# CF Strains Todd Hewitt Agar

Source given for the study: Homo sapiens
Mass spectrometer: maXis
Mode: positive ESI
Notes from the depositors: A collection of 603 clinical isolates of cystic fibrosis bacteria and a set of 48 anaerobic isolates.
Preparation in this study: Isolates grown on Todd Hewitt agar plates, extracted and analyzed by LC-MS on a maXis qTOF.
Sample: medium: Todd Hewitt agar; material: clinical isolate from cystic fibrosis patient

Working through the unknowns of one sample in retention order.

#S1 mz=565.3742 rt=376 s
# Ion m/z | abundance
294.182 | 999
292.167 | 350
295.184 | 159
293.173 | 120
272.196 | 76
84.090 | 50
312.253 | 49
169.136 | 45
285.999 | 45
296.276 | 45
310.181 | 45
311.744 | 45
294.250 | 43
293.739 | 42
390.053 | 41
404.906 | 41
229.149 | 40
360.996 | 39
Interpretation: Tentative composition C36H50N2NaO2+. Another ion of the same compound would help confirm this. Confidence 0.80.
Peak assignments: m/z 272.196 C16H27NNaO+; m/z 310.181 C20H24NO2+

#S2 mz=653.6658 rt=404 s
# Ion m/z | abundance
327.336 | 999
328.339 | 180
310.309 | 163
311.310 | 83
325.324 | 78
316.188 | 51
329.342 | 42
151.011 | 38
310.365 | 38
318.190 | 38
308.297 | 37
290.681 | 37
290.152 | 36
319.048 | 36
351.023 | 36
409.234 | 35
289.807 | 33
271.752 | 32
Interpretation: Likely formula C20H42N2O ([2M+H]+, ion C40H85N4O2+). Another ion of the same compound would help confirm this. Confidence 0.70.
Peak assignments: m/z 310.309 C20H40NO+; m/z 327.336 C20H43N2O+

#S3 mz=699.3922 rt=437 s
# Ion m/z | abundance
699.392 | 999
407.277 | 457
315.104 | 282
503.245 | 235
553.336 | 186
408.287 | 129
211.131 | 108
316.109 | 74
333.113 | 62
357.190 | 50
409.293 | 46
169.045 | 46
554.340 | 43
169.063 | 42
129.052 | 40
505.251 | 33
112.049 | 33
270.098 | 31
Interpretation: Likely formula C34H60O13 ([M+Na]+, ion C34H60NaO13+). Confidence 0.94.
Peak assignments: m/z 129.052 C4H10NaO3+; m/z 169.045 C6H10NaO4+; m/z 169.063 C12H9O+; m/z 699.392 C34H60NaO13+ precursor
Possible structures for C34H60O13 [M+Na]+ (probability): CCCCCCCC=CC(CC(=O)O)OC(=O)CC(CCCCCCC)OC1OC(C)C(O)C(O)C1OC1OC(C)C(O)C(O)C1O (in silico) 12%; other 88%

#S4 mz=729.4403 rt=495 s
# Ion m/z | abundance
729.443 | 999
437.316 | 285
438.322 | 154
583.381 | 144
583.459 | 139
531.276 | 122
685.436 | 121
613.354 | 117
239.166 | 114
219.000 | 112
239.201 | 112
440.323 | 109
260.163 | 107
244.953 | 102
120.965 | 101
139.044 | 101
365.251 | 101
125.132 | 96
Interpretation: Tentative composition C36H66NaO13+. This scan alone may not settle the call.

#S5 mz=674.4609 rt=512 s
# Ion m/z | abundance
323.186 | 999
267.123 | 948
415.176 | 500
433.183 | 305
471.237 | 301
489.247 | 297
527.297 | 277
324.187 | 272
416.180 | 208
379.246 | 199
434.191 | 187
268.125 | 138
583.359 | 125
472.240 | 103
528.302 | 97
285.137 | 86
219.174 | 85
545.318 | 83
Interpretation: Likely CC(C)(C)c1cc(CCC(=O)OCC(CO)(CO)COC(=O)CCc2cc(C(C)(C)C)c(O)c(C(C)(C)C)c2)cc(C(C)(C)C)c1O (C39H60O8, [M+NH4]+). Confidence 0.76.
Peak assignments: m/z 219.174 C15H23O+ (piece *Cc1cc(C(C)(C)C)c(O)c(C(C)(C)C)c1); m/z 267.123 C14H19O5+; m/z 323.186 C18H27O5+; m/z 379.246 C22H35O5+; m/z 433.183 C23H29O8+; m/z 489.247 C27H37O8+
Possible structures for C39H60O8 [M+NH4]+ (probability): CC(C)(C)c1cc(CCC(=O)OCC(CO)(CO)COC(=O)CCc2cc(C(C)(C)C)c(O)c(C(C)(C)C)c2)cc(C(C)(C)C)c1O 76%; other 24%

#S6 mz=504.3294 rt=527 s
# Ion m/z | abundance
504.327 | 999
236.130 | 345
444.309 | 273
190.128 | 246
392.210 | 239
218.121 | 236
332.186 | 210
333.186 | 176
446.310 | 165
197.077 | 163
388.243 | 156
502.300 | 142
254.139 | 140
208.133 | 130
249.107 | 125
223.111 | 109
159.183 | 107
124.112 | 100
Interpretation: Losses from the precursor: C2H4O2 to 444.309. Fragments with one fitting formula: 124.112 C8H14N+.

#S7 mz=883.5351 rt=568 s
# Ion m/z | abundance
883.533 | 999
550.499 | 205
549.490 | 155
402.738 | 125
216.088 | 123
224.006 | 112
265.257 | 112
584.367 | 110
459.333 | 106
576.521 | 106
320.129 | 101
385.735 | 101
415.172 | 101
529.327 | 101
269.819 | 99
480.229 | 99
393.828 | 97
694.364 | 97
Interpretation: Tentative composition C45H81NaO13P+. Another ion of the same compound would help confirm this. Confidence 0.72.
Peak assignments: m/z 549.490 C35H65O4+; m/z 883.533 C45H81NaO13P+ precursor

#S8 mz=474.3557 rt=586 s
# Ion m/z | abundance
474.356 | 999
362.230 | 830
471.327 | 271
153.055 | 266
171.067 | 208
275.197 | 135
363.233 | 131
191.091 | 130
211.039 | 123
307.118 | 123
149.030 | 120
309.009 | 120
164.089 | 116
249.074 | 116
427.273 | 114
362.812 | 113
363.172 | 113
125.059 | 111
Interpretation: Tentative composition C29H48NO4+. This scan alone may not settle the call.

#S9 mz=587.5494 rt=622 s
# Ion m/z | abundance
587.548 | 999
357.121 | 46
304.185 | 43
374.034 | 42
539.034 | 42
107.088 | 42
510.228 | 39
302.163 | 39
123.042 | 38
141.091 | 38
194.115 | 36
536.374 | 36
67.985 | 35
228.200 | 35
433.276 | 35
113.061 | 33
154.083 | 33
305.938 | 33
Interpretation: Tentative composition C36H72N2NaO2+. Another ion of the same compound would help confirm this.

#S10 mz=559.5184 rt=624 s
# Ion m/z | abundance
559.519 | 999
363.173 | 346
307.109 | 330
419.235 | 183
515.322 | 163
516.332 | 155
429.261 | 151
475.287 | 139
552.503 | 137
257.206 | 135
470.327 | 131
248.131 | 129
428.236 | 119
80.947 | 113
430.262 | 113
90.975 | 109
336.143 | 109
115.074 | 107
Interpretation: Tentative composition C34H68N2NaO2+. Another ion of the same compound would help confirm this.

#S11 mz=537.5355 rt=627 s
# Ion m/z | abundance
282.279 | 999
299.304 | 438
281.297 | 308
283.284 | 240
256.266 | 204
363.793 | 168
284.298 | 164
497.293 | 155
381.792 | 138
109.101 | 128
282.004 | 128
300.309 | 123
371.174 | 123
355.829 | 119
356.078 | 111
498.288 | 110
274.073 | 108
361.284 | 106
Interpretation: Tentative composition C34H69N2O2+. Much of the strong signal is not assigned to this ion.

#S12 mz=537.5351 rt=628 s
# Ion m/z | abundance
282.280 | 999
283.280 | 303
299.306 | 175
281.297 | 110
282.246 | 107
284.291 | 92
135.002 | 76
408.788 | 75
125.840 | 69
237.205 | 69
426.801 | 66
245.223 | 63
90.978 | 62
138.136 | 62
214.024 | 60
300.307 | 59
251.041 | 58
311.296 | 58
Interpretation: Likely formula C34H68N2O2 ([M+H]+, ion C34H69N2O2+). Confidence 0.80.
Peak assignments: m/z 245.223 C13H29N2O2+; m/z 282.280 C18H36NO+; m/z 299.306 C18H39N2O+
Possible structures for C34H68N2O2 [M+H]+ (probability): N-[2-(hexadecanoylamino)ethyl]hexadecanamide, CCCCCCCCCCCCCCCC(=O)NCCNC(=O)CCCCCCCCCCCCCCC 20%; 2-hexyl-N-[2-(2-hexyldecanoylamino)ethyl]decanamide, CCCCCCCCC(CCCCCC)C(=O)NCCNC(=O)C(CCCCCC)CCCCCCCC 4%; other 76%

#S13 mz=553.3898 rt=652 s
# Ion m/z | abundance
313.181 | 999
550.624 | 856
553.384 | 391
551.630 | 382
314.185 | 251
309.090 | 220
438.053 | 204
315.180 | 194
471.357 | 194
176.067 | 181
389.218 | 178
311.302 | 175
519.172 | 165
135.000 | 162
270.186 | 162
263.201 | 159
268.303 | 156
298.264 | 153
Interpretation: Tentative composition C33H54NaO5+. This scan alone may not settle the call. Much of the strong signal is not assigned to this ion.

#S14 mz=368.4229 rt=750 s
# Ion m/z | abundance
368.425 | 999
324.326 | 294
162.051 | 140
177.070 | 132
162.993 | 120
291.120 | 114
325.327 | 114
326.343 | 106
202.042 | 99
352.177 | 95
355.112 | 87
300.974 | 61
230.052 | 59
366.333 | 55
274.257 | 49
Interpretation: Tentative composition C25H54N+. This scan alone may not settle the call.

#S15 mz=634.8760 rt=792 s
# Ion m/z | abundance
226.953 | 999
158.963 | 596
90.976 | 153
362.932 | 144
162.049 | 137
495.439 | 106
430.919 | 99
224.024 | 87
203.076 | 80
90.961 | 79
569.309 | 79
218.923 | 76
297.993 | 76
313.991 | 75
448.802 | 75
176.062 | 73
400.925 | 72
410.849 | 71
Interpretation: Reads as inorganic or metal-containing ion. This scan alone may not settle the call. Confidence 0.78.
